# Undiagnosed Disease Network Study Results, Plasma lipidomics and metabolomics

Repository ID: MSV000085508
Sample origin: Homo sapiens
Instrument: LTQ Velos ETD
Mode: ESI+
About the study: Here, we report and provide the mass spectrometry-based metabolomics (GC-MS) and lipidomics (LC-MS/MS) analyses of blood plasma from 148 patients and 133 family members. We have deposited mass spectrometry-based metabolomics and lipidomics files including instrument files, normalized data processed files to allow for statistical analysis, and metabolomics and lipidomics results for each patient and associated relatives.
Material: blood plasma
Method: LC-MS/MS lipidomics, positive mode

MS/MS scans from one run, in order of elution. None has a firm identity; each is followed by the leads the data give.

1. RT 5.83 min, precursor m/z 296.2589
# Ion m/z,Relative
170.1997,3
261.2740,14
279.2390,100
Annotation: Ion formula probably C18H34NO2+. Much of the strong signal is not assigned to this ion.

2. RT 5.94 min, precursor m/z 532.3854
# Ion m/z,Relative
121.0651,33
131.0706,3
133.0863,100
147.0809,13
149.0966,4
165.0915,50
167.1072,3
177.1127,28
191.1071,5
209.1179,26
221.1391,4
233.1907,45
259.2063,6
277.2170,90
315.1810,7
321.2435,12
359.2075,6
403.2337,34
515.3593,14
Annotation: Likely CC(C)(C)CC(C)(C)c1ccc(OCCOCCOCCOCCOCCOCCOCCO)cc1 (C28H50O8, [M+NH4]+). (p = 0.73).
Fragment ions: m/z 121.0651 C8H9O+; m/z 147.0809 C10H11O+; m/z 165.0915 C10H13O2+; m/z 191.1071 C12H15O2+; m/z 209.1179 C12H17O3+; m/z 233.1907 C16H25O+; m/z 259.2063 C18H27O+; m/z 277.2170 C18H29O2+; m/z 315.1810 C16H27O6+; m/z 359.2075 C18H31O7+; m/z 403.2337 C20H35O8+; m/z 515.3593 C28H51O8+ loss of NH3
Chance of each structure for C28H50O8 [M+NH4]+: 0.73 CC(C)(C)CC(C)(C)c1ccc(OCCOCCOCCOCCOCCOCCOCCO)cc1; 0.27 none of these

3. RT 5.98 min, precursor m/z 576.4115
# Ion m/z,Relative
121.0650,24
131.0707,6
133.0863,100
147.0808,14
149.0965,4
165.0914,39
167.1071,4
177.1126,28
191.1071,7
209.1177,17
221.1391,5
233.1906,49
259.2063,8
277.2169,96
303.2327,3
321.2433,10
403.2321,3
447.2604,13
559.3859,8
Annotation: [M+NH4]+ of C30H54O9; best candidate, uncertain: Anapoe-X-114, CC(C)(C)CC(C)(C)c1ccc(OCCOCCOCCOCCOCCOCCOCCOCCO)cc1. (p = 0.61).
Fragment ions: m/z 121.0650 C8H9O+; m/z 131.0707 C6H11O3+; m/z 133.0863 C6H13O3+; m/z 147.0808 C10H11O+; m/z 149.0965 C10H13O+; m/z 165.0914 C10H13O2+; m/z 177.1126 C8H17O4+; m/z 191.1071 C12H15O2+; m/z 209.1177 C12H17O3+; m/z 221.1391 C10H21O5+; m/z 233.1906 C16H25O+; m/z 259.2063 C18H27O+; m/z 277.2169 C18H29O2+; m/z 447.2604 C22H39O9+; m/z 559.3859 C30H55O9+ loss of NH3
Chance of each structure for C30H54O9 [M+NH4]+: 0.61 Anapoe-X-114, CC(C)(C)CC(C)(C)c1ccc(OCCOCCOCCOCCOCCOCCOCCOCCO)cc1; 0.39 none of these

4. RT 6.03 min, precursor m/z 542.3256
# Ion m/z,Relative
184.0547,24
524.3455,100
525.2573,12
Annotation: Ion formula probably C28H49NO7P+. This scan alone may not settle the call. Much of the strong signal is not assigned to this ion.

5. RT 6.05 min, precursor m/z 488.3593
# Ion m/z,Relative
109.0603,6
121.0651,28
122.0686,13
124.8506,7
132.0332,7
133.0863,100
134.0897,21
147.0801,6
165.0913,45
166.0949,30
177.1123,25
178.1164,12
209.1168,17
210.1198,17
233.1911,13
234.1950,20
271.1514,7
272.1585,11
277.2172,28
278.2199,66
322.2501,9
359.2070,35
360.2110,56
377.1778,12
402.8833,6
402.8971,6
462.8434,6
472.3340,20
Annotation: [M+NH4]+ of C26H46O7; best candidate, uncertain: CC(C)(C)CC(C)(C)c1ccc(OCCOCCOCCOCCOCCOCCO)cc1.

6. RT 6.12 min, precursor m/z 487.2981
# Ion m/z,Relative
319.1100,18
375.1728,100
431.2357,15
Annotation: [M+H]+ of C29H43O4P; best candidate, uncertain: CC(C)(C)c1cc2c(c(C(C)(C)C)c1)OP(=O)(O)Oc1c(cc(C(C)(C)C)cc1C(C)(C)C)C2. (p = 0.54).
Fragment ions: m/z 319.1100 C17H20O4P+; m/z 375.1728 C21H28O4P+; m/z 431.2357 C25H36O4P+ loss of C4H8
Chance of each structure for C29H43O4P [M+H]+: 0.54 CC(C)(C)c1cc2c(c(C(C)(C)C)c1)OP(=O)(O)Oc1c(cc(C(C)(C)C)cc1C(C)(C)C)C2; 0.04 CC(C)(C)c1ccc2c(C(C)(C)C)c1Cc1c(C(C)(C)C)ccc(c1C(C)(C)C)OP(=O)(O)O2; 0.04 COP1(=O)Oc2c(cc(C(C)(C)C)cc2C(C)(C)C)-c2cc(C(C)(C)C)cc(C(C)(C)C)c2O1; 0.04 CC(C)(C)c1cc2c(c(C(C)(C)C)c1)Cc1c(cc(C(C)(C)C)cc1C(C)(C)C)OP(=O)(O)O2; 0.34 none of these

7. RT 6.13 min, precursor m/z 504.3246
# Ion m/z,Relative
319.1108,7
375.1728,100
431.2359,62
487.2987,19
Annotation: Ion formula probably C29H47NO4P+. (p = 0.59).
Fragment ions: m/z 319.1108 C17H20O4P+; m/z 375.1728 C21H28O4P+; m/z 431.2359 C25H36O4P+ loss of C4H11N; m/z 487.2987 C29H44O4P+ loss of NH3
Chance of each structure for C29H43O4P [M+NH4]+: 0.47 CC(C)(C)c1cc2c(c(C(C)(C)C)c1)OP(=O)(O)Oc1c(cc(C(C)(C)C)cc1C(C)(C)C)C2; 0.53 none of these

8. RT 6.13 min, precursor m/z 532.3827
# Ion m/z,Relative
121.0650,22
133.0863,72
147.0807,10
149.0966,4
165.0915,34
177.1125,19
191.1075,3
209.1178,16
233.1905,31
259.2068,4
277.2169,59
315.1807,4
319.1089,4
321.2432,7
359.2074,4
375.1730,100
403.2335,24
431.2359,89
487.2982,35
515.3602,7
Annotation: The ion is C28H54NO8+. (p = 1.00).
Fragment ions: m/z 121.0650 C8H9O+; m/z 147.0807 C10H11O+; m/z 165.0915 C10H13O2+; m/z 209.1178 C12H17O3+; m/z 233.1905 C16H25O+; m/z 259.2068 C18H27O+; m/z 277.2169 C18H29O2+; m/z 315.1807 C16H27O6+; m/z 403.2335 C20H35O8+; m/z 515.3602 C28H51O8+ loss of NH3

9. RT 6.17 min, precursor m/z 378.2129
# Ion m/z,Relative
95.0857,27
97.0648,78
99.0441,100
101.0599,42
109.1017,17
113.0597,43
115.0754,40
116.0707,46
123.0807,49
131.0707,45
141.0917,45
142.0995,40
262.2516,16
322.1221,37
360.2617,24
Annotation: Ion formula probably C17H32NO8+. The call may need more than this one scan. (p = 0.65).
Fragment ions: m/z 95.0857 C7H11+; m/z 97.0648 C6H9O+; m/z 99.0441 C5H7O2+; m/z 101.0599 C5H9O2+; m/z 109.1017 C8H13+; m/z 113.0597 C6H9O2+; m/z 115.0754 C6H11O2+; m/z 123.0807 C8H11O+; m/z 131.0707 C6H11O3+; m/z 141.0917 C8H13O2+

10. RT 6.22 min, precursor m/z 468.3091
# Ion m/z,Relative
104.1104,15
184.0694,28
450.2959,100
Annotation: The ion is C22H47NO7P+.

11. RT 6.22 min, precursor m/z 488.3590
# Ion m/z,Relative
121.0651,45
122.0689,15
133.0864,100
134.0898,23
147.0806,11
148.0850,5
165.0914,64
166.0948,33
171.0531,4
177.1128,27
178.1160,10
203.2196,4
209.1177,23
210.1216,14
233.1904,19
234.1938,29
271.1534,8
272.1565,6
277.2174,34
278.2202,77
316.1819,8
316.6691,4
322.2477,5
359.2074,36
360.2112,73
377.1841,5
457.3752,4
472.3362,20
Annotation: [M+NH4]+ of C26H46O7; best candidate, uncertain: CC(C)(C)CC(C)(C)c1ccc(OCCOCCOCCOCCOCCOCCO)cc1. Class: Benzene and substituted derivatives. (p = 0.64).
Fragment ions: m/z 121.0651 C8H9O+; m/z 147.0806 C10H11O+; m/z 165.0914 C10H13O2+; m/z 209.1177 C12H17O3+; m/z 233.1904 C16H25O+; m/z 359.2074 C18H31O7+
Chance of each structure for C26H46O7 [M+NH4]+: 0.64 CC(C)(C)CC(C)(C)c1ccc(OCCOCCOCCOCCOCCOCCO)cc1; 0.36 none of these

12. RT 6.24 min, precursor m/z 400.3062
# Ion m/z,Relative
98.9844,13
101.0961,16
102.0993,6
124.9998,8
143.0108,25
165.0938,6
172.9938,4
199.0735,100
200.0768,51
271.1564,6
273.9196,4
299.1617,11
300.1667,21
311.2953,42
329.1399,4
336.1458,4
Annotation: Ion formula probably C22H42NO5+. This scan alone may not settle the call.

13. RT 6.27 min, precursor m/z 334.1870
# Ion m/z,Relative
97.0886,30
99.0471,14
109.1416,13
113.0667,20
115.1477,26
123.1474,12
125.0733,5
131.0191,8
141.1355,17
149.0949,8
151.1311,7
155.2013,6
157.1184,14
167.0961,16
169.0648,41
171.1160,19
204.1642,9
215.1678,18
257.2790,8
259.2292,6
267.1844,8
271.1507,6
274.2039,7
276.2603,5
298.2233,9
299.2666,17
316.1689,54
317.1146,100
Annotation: The ion is C15H28NO7+. This scan alone may not settle the call.

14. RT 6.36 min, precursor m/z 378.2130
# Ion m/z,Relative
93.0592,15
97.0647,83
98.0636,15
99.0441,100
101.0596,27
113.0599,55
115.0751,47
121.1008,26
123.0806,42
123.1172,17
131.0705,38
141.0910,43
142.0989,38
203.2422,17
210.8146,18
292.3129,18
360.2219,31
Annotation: Ion formula probably C17H32NO8+. The call may need more than this one scan. (p = 0.60).
Fragment ions: m/z 97.0647 C6H9O+; m/z 99.0441 C5H7O2+; m/z 101.0596 C5H9O2+; m/z 113.0599 C6H9O2+; m/z 115.0751 C6H11O2+; m/z 121.1008 C9H13+; m/z 123.0806 C8H11O+; m/z 123.1172 C9H15+; m/z 131.0705 C6H11O3+; m/z 141.0910 C8H13O2+

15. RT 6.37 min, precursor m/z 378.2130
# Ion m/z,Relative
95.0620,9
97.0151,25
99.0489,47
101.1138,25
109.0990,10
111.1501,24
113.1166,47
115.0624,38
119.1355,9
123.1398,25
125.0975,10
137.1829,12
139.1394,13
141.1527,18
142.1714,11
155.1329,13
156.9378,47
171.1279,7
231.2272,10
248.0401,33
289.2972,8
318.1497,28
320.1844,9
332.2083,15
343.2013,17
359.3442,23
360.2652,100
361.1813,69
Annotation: Precursor loses CH2O2 to 332.2083. No confident formula. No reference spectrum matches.

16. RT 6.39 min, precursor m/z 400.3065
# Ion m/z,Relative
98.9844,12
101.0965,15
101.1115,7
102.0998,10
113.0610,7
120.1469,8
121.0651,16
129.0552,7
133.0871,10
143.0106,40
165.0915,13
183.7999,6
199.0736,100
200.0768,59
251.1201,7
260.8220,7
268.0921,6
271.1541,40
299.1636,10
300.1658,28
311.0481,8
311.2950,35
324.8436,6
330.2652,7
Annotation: The ion is C22H42NO5+.

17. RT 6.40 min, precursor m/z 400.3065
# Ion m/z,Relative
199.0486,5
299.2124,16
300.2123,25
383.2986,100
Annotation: Ion formula probably C22H42NO5+. Much of the strong signal is not assigned to this ion.

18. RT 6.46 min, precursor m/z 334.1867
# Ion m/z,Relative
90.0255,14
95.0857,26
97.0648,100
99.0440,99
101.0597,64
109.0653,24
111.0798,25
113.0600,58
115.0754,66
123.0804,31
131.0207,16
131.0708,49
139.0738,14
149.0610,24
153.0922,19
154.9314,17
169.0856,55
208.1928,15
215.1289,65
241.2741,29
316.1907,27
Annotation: Ion C15H28NO7+, likely [M+NH4]+ of C15H24O7; structure open. This scan alone may not settle the call. (p = 0.75).
Fragment ions: m/z 95.0857 C7H11+; m/z 97.0648 C6H9O+; m/z 99.0440 C5H7O2+; m/z 101.0597 C5H9O2+; m/z 109.0653 C7H9O+; m/z 111.0798 C7H11O+; m/z 113.0600 C6H9O2+; m/z 115.0754 C6H11O2+; m/z 123.0804 C8H11O+; m/z 131.0708 C6H11O3+; m/z 149.0610 C9H9O2+; m/z 153.0922 C9H13O2+; m/z 169.0856 C9H13O3+; m/z 215.1289 C11H19O4+

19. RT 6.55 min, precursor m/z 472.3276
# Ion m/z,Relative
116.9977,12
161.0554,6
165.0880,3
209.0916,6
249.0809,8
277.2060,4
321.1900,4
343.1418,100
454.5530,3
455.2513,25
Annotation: The ion is C25H46NO7+. This scan alone may not settle the call. Much of the strong signal is not assigned to this ion.
